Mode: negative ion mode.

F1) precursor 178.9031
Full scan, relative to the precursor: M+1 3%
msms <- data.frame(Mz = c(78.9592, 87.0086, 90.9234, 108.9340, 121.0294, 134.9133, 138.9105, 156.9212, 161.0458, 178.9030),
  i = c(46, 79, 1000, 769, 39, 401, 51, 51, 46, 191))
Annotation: Reads as inorganic or metal-containing ion. Eluted at 1324 s. Collision energy 40.

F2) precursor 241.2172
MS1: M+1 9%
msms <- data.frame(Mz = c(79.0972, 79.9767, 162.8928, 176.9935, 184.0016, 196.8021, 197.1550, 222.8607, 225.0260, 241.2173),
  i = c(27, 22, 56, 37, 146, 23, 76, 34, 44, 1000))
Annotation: C15H29O2-; most likely C15H30O2 as [M-H]-. No structure assigned. Eluted at 1324 s. Collision energy 40.

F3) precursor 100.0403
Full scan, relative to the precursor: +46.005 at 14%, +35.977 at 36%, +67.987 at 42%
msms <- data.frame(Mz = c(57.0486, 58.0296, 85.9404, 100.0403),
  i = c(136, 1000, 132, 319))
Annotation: C4H6NO2-; most likely C4H7NO2 as [M-H]-. No structure assigned. Eluted at 1325 s. Collision energy 40.
Ranked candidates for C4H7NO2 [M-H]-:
- Diacetamide, CC(=O)NC(C)=O (0.35)
- not listed (0.65)
Fragment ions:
- 100.0403 precursor
- 58.0296 C2H4NO- (loss of C2H2O)

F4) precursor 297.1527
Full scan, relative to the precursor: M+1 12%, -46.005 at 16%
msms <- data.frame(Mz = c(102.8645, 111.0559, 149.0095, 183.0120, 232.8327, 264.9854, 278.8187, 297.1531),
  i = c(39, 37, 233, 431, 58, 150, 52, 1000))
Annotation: Ion formula probably C16H25O3S-. This spectrum alone may not be enough to confirm it. Eluted at 1325 s. Collision energy 40.

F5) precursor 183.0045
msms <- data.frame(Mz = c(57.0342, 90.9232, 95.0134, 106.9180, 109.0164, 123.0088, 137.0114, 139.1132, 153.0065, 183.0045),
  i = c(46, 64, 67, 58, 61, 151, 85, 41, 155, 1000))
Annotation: C6H3N2O5-; most likely C6H4N2O5 as [M-H]-. No structure assigned. The spectrum may be mixed. Eluted at 1326 s. Collision energy 40.

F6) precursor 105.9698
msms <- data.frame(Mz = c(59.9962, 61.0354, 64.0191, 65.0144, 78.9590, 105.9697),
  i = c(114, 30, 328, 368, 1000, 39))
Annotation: Neutral losses: HCN to 78.9590. Formula: undetermined. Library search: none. The spectrum may be mixed. Eluted at 1326 s. Collision energy 40.

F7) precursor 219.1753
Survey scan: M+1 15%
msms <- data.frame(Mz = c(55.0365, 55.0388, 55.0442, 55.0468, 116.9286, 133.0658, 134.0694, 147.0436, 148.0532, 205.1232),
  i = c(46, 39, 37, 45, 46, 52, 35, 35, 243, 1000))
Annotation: Ion formula probably C15H23O-. Much of the strong signal is not assigned to this ion. Eluted at 1326 s. Collision energy 40.

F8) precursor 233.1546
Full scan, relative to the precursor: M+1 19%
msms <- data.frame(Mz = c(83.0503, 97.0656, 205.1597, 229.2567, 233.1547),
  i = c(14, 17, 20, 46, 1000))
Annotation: The ion is C15H21O2-. Eluted at 1326 s. Collision energy 40.
Fragment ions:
- 233.1547 precursor
- 205.1597 C14H21O- (loss of CO)
- 97.0656 C6H9O-
- 83.0503 C5H7O-

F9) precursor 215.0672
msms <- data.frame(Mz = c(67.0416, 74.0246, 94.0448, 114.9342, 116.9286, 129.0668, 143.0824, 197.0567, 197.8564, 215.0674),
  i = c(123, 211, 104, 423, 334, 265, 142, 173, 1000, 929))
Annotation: Neutral losses: H2O to 197.0567, C3H2O3 to 129.0668. Formula: undetermined. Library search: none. Eluted at 1328 s. Collision energy 40.

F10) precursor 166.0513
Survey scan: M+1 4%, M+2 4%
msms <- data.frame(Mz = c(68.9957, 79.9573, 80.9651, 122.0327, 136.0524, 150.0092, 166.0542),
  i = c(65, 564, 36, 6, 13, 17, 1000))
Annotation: C5H12NO3S-; most likely C5H13NO3S as [M-H]-. No structure assigned. Class: Organic sulfonic acids and derivatives. Eluted at 1329 s. Collision energy 40.
Ranked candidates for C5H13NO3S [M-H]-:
- 5-aminopentane-1-sulfonic acid, NCCCCCS(=O)(=O)O (0.05)
- 2-(propylamino)ethanesulfonic acid, CCCNCCS(=O)(=O)O (0.05)
- 2-methyl-1-(methylamino)propane-1-sulfonic acid, CNC(C(C)C)S(=O)(=O)O (0.04)
- 3-amino-2-methylbutane-2-sulfonic acid, CC(N)C(C)(C)S(=O)(=O)O (0.04)
- not listed (0.82)
Fragment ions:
- 166.0542 precursor
- 80.9651 HO3S- (loss of C5H11N)

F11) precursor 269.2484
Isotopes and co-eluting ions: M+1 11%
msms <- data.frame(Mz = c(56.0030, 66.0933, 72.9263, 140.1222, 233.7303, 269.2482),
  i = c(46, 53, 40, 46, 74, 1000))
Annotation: Ion formula probably C17H33O2-. Eluted at 1329 s. Collision energy 40.

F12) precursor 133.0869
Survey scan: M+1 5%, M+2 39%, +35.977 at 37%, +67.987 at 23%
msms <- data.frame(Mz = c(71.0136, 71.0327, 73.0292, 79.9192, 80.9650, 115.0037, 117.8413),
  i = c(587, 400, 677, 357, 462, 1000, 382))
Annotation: The ion is C6H13O3-. Eluted at 1330 s. Collision energy 40.

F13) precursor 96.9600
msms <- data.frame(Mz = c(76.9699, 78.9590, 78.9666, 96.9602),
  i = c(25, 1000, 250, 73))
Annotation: Reads as inorganic or metal-containing ion. The spectrum may be mixed. Eluted at 1331 s. Collision energy 40.

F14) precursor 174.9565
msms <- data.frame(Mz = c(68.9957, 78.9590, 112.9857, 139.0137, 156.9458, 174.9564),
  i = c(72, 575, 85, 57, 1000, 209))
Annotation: Tentatively Medronic acid, O=P(O)(O)CP(=O)(O)O or a related isomer (CH6O6P2, [M-H]-). Class: Organic phosphonic acids and derivatives. Eluted at 1331 s. Collision energy 40.
Ranked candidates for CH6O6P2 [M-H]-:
- Medronic acid, O=P(O)(O)CP(=O)(O)O (0.46)
- [hydroxy(hydroxymethyl)phosphoryl]phosphonic acid, O=P(O)(O)P(=O)(O)CO (0.04)
- not listed (0.50)
Fragment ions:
- 174.9564 precursor
- 156.9458 CH3O5P2- (loss of H2O)
- 78.9590 O3P- (loss of CH5O3P)

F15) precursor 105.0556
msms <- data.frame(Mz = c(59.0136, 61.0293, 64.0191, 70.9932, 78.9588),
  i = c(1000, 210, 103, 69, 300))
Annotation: Tentatively Diethylene glycol, OCCOCCO or a related isomer (C4H10O3, [M-H]-). Class: Organooxygen compounds. Eluted at 1331 s. Collision energy 40.
Ranked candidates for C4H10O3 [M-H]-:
- Diethylene glycol, OCCOCCO (0.46)
- not listed (0.54)
Fragment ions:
- 61.0293 C2H5O2- (loss of C2H4O)
- 59.0136 C2H3O2- (loss of C2H6O)

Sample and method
Mass spectrometer: Thermo Q Exactive HF-X Orbitrap
Study design: Untargeted metabolomics of mouse cortex and hippocampus compares normal daily sleep, rebound sleep after gentle sleep deprivation, and sickness sleep after LPS injection. All samples were collected at the same time of day to remove circadian effects.
Run type: pooled QC
Method: data-dependent MS/MS, negative mode
Run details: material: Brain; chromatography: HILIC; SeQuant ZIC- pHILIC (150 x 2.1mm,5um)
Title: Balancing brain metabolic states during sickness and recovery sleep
